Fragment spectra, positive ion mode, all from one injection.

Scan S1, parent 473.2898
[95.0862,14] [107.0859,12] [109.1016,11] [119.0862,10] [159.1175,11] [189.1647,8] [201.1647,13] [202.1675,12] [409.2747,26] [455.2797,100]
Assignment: Tentative composition C28H41O6+. This spectrum alone may not be enough to confirm it. (p = 0.56). It comes off at 305 s.
Fragment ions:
- 455.2797 = C28H39O5+ (H2O lost)
- 409.2747 = C27H37O3+ (CH2O2 + H2O lost)
- 201.1647 = C15H21+
- 189.1647 = C14H21+
- 159.1175 = C12H15+
- 119.0862 = C9H11+
- 109.1016 = C8H13+
- 107.0859 = C8H11+
- 95.0862 = C7H11+

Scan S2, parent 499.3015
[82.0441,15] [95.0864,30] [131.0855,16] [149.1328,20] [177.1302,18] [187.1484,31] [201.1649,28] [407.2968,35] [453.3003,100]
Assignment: Low-mass fragments fit 149.1328 C11H17+, 131.0855 C10H11+, 95.0864 C7H11+. It comes off at 305 s.

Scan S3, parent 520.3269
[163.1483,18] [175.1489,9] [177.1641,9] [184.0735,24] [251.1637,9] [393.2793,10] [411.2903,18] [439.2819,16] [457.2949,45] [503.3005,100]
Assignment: Tentative composition C29H46NO7+. (p = 0.80). It comes off at 326 s.
Fragment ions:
- 503.3005 = C29H43O7+ (NH3 lost)
- 457.2949 = C28H41O5+ (CH5NO2 lost)
- 411.2903 = C27H39O3+ (C2H7NO4 lost)
- 393.2793 = C27H37O2+ (C2H9NO5 lost)
- 184.0735 = C9H12O4+•
- 177.1641 = C13H21+
- 175.1489 = C13H19+
- 163.1483 = C12H19+

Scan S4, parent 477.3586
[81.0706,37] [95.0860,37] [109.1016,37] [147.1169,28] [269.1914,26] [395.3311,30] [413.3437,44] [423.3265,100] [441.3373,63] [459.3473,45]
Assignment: Likely formula C29H48O5 ([M+H]+, ion C29H49O5+). (p = 0.82). It comes off at 335 s.
Fragment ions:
- 459.3473 = C29H47O4+ (H2O lost)
- 441.3373 = C29H45O3+ (2 H2O lost)
- 423.3265 = C29H43O2+ (3 H2O lost)
- 413.3437 = C28H45O2+ (CH2O2 + H2O lost)
- 395.3311 = C28H43O+ (CH6O4 lost)
- 147.1169 = C11H15+
- 109.1016 = C8H13+
- 95.0860 = C7H11+
- 81.0706 = C6H9+

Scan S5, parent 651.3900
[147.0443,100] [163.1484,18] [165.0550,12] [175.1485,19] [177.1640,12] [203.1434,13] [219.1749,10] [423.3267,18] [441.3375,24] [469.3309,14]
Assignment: Candidate ion formulas, none certain: C39H55O8+ (95% of fragment height). If right, neutral C39H54O8, [M+H]+. Assuming C39H55O8+: fragment formulas: 441.3375 C29H45O3+, 423.3267 C29H43O2+, 219.1749 C15H23O+, 203.1434 C14H19O+, 177.1640 C13H21+, 175.1485 C13H19+, 165.0550 C9H9O3+, 163.1484 C12H19+, 147.0443 C9H7O2+. It comes off at 364 s.

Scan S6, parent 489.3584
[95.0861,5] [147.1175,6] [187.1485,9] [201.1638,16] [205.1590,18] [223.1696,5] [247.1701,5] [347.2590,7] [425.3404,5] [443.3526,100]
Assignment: [M+H]+ of C30H48O5; a weak lead is Asiatic Acid, CC1CCC2(C(=O)O)CCC3(C)C(=CCC4C5(C)CC(O)C(O)C(C)(CO)C5CCC43C)C2C1C or something close to it. Class: Prenol lipids. (p = 0.59). It comes off at 366 s.
Possible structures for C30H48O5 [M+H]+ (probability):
- Asiatic Acid, CC1CCC2(C(=O)O)CCC3(C)C(=CCC4C5(C)CC(O)C(O)C(C)(CO)C5CCC43C)C2C1C (28%)
- bayogenin, CC1(C)CCC2(C(=O)O)CCC3(C)C(=CCC4C5(C)CC(O)C(O)C(C)(CO)C5CCC43C)C2C1 (22%)
- euscaphic acid, CC1CCC2(C(=O)O)CCC3(C)C(=CCC4C5(C)CC(O)C(O)C(C)(C)C5CCC43C)C2C1(C)O (17%)
- CC1C(O)CC2(C(=O)O)CCC3(C)C(=CCC4C5(C)CC(O)C(O)C(C)(C)C5CCC43C)C2C1C (4%)
- other (29%)
Fragment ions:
- 443.3526 = C29H47O3+ (CH2O2 lost)
- 347.2590 = C22H35O3+ (C8H14O2 lost)
- 247.1701 = C16H23O2+
- 223.1696 = C14H23O2+
- 205.1590 = C14H21O+
- 201.1638 = C15H21+
- 187.1485 = C14H19+
- 147.1175 = C11H15+
- 95.0861 = C7H11+

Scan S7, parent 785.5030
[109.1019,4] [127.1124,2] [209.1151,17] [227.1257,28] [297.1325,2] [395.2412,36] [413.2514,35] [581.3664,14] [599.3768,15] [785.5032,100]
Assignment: Low-mass fragments fit 127.1124 C8H15O+, 109.1019 C8H13+. It comes off at 452 s.

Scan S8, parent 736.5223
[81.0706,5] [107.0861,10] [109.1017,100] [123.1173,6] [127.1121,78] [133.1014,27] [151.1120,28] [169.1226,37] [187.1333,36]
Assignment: Candidate ion formulas, none certain: C38H74NO12+ (96% of fragment height). Assuming C38H74NO12+: fragments: 187.1333 C10H19O3+, 169.1226 C10H17O2+, 151.1120 C10H15O+, 133.1014 C10H13+, 127.1121 C8H15O+, 123.1173 C9H15+, 109.1017 C8H13+, 107.0861 C8H11+, 81.0706 C6H9+. It comes off at 480 s.

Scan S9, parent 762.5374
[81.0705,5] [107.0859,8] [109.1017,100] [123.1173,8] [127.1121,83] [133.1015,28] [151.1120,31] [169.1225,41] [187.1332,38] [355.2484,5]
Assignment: Low-mass fragments fit 151.1120 C10H15O+, 133.1015 C10H13+, 127.1121 C8H15O+, 123.1173 C9H15+, 109.1017 C8H13+, 107.0859 C8H11+. It comes off at 576 s.

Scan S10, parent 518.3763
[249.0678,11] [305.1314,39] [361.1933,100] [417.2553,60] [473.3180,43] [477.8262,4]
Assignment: Candidate ion formulas, none certain: C31H53NO3P+ (94% of fragment height). It comes off at 628 s.

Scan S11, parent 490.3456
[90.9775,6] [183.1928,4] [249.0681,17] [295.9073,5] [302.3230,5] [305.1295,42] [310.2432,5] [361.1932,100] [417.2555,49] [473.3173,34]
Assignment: Tentative composition C29H49NO3P+. (p = 0.78). It comes off at 628 s.
Possible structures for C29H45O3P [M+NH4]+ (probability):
- bis(2,4-ditert-butylphenyl) methyl phosphite, COP(Oc1ccc(C(C)(C)C)cc1C(C)(C)C)Oc1ccc(C(C)(C)C)cc1C(C)(C)C (30%)
- CC(C)(C)c1ccc(OP(C)(=O)Oc2ccc(C(C)(C)C)cc2C(C)(C)C)c(C(C)(C)C)c1 (11%)
- other (59%)
Fragment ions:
- 417.2555 = C25H38O3P+ (C4H11N lost)
- 361.1932 = C21H30O3P+ (C8H19N lost)
- 249.0681 = C13H14O3P+

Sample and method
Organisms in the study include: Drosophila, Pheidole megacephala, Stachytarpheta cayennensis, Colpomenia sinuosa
Mass spectrometer: Q Exactive
Sample: extract: methanol-water (7:3); method: C18 reverse phase, positive mode, Q Exactive; latitude and longitude as deposited: 21.63 N, 158.04 W
Title: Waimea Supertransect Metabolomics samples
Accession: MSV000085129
